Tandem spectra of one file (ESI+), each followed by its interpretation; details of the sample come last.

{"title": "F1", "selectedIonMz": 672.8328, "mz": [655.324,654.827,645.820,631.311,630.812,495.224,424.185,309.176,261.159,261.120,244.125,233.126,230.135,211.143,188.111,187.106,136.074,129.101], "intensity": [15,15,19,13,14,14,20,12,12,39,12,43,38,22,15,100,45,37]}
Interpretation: Precursor loses HCN to 645.820. Observed at 3.7 min.

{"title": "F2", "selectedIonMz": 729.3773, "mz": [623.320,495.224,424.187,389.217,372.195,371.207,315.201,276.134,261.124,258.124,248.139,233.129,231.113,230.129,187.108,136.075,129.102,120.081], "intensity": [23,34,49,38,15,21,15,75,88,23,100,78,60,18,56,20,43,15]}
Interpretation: Small ions: 120.081 C8H10N+. Possible markers: 120.081 (phenylalanine immonium). Observed at 4.1 min.

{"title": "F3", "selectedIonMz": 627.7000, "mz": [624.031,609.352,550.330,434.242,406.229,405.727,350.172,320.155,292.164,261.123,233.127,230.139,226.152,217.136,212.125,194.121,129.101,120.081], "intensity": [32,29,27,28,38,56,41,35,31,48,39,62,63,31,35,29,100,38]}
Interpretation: Small ions: 120.081 C8H10N+. Possible markers: 120.081 (phenylalanine immonium). Observed at 3.9 min.

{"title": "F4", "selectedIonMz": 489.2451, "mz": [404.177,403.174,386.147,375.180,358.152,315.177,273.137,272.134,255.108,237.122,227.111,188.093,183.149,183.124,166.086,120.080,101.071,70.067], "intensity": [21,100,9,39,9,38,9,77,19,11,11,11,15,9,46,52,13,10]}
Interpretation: Small ions: 101.071 C4H9N2O+. Observed at 3.9 min.

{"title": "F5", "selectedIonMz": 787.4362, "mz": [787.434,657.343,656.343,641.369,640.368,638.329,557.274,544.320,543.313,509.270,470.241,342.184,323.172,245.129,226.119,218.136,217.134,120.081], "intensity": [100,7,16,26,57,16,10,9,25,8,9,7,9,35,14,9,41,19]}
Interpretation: Tentatively CC(C)CC(NC(=O)C(NC(=O)C(CO)NC(=O)C(CCC(N)=O)NC(=O)C1CCCN1C(=O)C1CCCN1C(=O)C(N)Cc1ccccc1)C(C)C)C(=O)O or a related isomer (C38H58N8O10, [M+H]+). (p = 0.56). Observed at 4.1 min.
Possible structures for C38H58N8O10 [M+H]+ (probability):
- 0.56 CC(C)CC(NC(=O)C(NC(=O)C(CO)NC(=O)C(CCC(N)=O)NC(=O)C1CCCN1C(=O)C1CCCN1C(=O)C(N)Cc1ccccc1)C(C)C)C(=O)O
- 0.44 none of these
Peak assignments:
- 787.434: C38H59N8O10+ precursor
- 638.329: C32H44N7O7+
- 543.313: C24H43N6O8+
- 342.184: C24H24NO+
- 245.129: C14H17N2O2+
- 226.119: C10H16N3O3+
- 217.134: C13H17N2O+
- 120.081: C8H10N+

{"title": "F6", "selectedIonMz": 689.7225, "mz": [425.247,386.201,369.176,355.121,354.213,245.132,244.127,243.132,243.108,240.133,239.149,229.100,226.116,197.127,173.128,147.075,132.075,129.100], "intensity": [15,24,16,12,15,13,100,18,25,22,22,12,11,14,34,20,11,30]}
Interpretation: No annotation. Observed at 3.8 min.

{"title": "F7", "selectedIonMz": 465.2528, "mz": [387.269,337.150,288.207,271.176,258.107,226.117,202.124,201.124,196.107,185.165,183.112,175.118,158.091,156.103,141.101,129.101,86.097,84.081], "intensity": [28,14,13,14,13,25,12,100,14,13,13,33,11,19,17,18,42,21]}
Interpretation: Small ions: 86.097 C5H12N+, 84.081 C5H10N+. Possible markers: 86.097 (leucine or isoleucine immonium), 84.081 (lysine or pipecolate immonium). Observed at 4.0 min.

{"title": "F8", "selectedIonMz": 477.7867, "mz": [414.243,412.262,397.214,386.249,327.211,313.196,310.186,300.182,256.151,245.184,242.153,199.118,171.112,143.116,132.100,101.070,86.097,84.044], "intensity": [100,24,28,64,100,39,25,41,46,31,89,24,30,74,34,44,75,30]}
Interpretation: Small ions: 101.070 C4H9N2O+, 86.097 C5H12N+, 84.044 C4H6NO+. Possible markers: 86.097 (leucine or isoleucine immonium), 84.044 (glutamate or glutamine fragment). Observed at 3.7 min.

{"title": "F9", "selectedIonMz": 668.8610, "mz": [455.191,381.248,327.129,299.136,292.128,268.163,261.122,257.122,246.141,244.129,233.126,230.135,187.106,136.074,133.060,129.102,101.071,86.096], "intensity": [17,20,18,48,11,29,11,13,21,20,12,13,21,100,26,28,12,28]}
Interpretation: Small ions: 101.071 C4H9N2O+, 86.096 C5H12N+. Possible markers: 86.096 (leucine or isoleucine immonium). Observed at 3.7 min.

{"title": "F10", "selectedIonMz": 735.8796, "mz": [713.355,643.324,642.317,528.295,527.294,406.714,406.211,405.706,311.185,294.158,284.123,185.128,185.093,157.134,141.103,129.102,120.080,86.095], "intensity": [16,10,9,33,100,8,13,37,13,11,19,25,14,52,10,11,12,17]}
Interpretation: Small ions: 157.134 C8H17N2O+, 129.102 C6H13N2O+. Observed at 4.1 min.

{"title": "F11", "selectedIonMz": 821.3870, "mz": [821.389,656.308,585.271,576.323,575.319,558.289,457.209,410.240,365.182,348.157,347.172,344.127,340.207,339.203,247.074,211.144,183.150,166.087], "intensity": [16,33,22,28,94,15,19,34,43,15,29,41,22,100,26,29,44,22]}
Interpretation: Likely formula C37H56N8O11S ([M+H]+, ion C37H57N8O11S+). Class: Carboxylic acids and derivatives. (p = 0.90). Observed at 4.2 min.
Possible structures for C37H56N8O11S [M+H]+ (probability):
- 0.21 CCC(C)C(NC(=O)C1CCCN1C(=O)C(CCSC)NC(=O)C(N)CC(=O)O)C(=O)NC(CCC(N)=O)C(=O)NC(C)C(=O)NC(Cc1ccccc1)C(=O)O
- 0.07 CCC(C)C(NC(=O)C1CCCN1C(=O)C(CC(=O)O)NC(=O)C(N)CCSC)C(=O)NC(CCC(N)=O)C(=O)NC(C)C(=O)NC(Cc1ccccc1)C(=O)O (in silico)
- 0.72 none of these
Peak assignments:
- 821.389: C37H57N8O11S+ precursor
- 183.150: C10H19N2O+

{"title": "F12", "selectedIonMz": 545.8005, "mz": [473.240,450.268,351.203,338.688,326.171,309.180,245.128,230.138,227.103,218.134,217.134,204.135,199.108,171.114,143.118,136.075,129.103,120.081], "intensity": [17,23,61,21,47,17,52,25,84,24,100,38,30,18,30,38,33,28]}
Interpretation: Small ions: 129.103 C6H13N2O+, 120.081 C8H10N+. Possible markers: 120.081 (phenylalanine immonium). Observed at 4.2 min.

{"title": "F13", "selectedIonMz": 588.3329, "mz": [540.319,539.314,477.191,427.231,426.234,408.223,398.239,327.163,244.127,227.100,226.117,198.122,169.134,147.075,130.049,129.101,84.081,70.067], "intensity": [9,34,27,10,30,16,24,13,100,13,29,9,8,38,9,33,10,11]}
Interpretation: Small ions: 169.134 C9H17N2O+, 84.081 C5H10N+. Observed at 3.9 min.

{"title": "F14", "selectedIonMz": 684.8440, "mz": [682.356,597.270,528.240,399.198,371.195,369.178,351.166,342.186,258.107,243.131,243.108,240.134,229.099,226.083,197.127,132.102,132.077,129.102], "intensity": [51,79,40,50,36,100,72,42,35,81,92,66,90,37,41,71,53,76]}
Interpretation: No confident match or formula. Observed at 4.0 min.

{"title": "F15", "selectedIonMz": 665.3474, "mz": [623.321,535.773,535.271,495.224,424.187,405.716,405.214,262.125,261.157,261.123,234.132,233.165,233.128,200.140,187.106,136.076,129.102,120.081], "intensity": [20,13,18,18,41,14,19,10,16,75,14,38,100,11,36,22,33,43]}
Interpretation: Small ions: 136.076 C8H10NO+, 120.081 C8H10N+. Possible markers: 136.076 (tyrosine immonium), 120.081 (phenylalanine immonium). Observed at 4.0 min.

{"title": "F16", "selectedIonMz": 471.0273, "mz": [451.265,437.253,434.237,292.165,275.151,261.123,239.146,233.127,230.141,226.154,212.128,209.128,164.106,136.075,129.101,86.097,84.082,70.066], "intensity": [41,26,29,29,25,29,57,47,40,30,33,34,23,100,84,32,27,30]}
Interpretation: Small ions: 86.097 C5H12N+, 84.082 C5H10N+. Possible markers: 86.097 (leucine or isoleucine immonium), 84.082 (lysine or pipecolate immonium). Observed at 3.9 min.

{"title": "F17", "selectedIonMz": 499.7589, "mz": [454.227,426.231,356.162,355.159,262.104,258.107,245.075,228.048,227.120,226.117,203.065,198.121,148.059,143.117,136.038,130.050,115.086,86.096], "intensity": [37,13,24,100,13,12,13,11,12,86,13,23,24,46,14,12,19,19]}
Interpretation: Small ions: 130.050 C5H8NO3+, 115.086 C5H11N2O+, 86.096 C5H12N+. Possible markers: 86.096 (leucine or isoleucine immonium). Observed at 3.8 min.

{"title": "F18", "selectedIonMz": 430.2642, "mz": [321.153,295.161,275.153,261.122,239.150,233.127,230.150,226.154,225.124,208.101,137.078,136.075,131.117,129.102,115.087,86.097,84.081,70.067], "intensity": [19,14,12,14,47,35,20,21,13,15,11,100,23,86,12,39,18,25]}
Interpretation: Small ions: 115.087 C5H11N2O+, 86.097 C5H12N+, 84.081 C5H10N+. Possible markers: 86.097 (leucine or isoleucine immonium), 84.081 (lysine or pipecolate immonium). Observed at 3.9 min.

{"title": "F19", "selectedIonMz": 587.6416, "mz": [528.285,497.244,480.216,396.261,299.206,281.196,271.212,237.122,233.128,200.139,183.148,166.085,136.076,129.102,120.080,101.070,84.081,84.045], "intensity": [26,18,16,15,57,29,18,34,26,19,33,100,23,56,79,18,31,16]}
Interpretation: Small ions: 136.076 C8H10NO+, 120.080 C8H10N+, 101.070 C4H9N2O+, 84.081 C5H10N+, 84.045 C4H6NO+. Possible markers: 136.076 (tyrosine immonium), 120.080 (phenylalanine immonium), 84.081 (lysine or pipecolate immonium). Observed at 3.9 min.

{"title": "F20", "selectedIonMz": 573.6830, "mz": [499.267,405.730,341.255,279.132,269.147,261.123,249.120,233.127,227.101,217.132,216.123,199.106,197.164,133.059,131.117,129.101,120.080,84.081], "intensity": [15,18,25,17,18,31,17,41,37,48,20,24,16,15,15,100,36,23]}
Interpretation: Small ions: 120.080 C8H10N+, 84.081 C5H10N+. Possible markers: 120.080 (phenylalanine immonium), 84.081 (lysine or pipecolate immonium). Observed at 3.9 min.

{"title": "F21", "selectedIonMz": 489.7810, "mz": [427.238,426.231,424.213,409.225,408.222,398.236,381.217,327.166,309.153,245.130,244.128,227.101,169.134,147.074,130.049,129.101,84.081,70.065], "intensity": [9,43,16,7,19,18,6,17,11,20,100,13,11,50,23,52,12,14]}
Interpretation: Small ions: 169.134 C9H17N2O+, 84.081 C5H10N+, 70.065 C4H8N+. Observed at 3.8 min.

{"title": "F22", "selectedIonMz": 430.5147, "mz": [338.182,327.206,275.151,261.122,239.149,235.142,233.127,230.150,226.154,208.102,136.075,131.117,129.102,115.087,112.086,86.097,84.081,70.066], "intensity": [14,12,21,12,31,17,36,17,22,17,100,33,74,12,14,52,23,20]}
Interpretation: Small ions: 115.087 C5H11N2O+, 86.097 C5H12N+, 84.081 C5H10N+. Possible markers: 86.097 (leucine or isoleucine immonium), 84.081 (lysine or pipecolate immonium). Observed at 3.9 min.

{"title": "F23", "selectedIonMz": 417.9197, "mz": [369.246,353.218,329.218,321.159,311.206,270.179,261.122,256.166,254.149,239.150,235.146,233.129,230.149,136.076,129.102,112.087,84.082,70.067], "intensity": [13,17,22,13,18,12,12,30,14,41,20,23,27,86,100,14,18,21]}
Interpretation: Small ions: 136.076 C8H10NO+, 112.087 C5H10N3+. Possible markers: 136.076 (tyrosine immonium). Observed at 4.0 min.

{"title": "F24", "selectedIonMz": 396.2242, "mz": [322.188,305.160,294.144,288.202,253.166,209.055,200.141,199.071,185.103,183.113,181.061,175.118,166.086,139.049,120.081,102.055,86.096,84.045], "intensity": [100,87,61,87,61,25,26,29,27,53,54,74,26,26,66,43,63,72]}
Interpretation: Precursor loses C3H9NO2 to 305.160. Small ions: 120.081 C8H10N+, 102.055 C4H8NO2+, 86.096 C5H12N+, 84.045 C4H6NO+. Possible markers: 120.081 (phenylalanine immonium), 86.096 (leucine or isoleucine immonium), 84.045 (glutamate or glutamine fragment). Observed at 4.0 min.

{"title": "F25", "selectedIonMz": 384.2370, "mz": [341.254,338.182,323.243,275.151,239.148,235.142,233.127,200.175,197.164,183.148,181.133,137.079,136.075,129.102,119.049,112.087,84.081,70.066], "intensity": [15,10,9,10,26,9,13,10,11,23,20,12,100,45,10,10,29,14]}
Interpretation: Small ions: 112.087 C5H10N3+, 84.081 C5H10N+. Possible markers: 84.081 (lysine or pipecolate immonium). Observed at 3.9 min.

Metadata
Sample origin: Bos taurus (cow) with fermenting bacteria
Mass spectrometer: maXis
Preparation in this study: Ethanol-water extraction (FoodOmics protocol); C18 reverse-phase UHPLC, Bruker maXis Impact HD, ESI positive, MS and MS/MS; sulfadimethoxine internal standard.
Brand: Kroger
Method: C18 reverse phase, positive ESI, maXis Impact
Material: yogurt
Extract: ethanol-water (19:1)
Project: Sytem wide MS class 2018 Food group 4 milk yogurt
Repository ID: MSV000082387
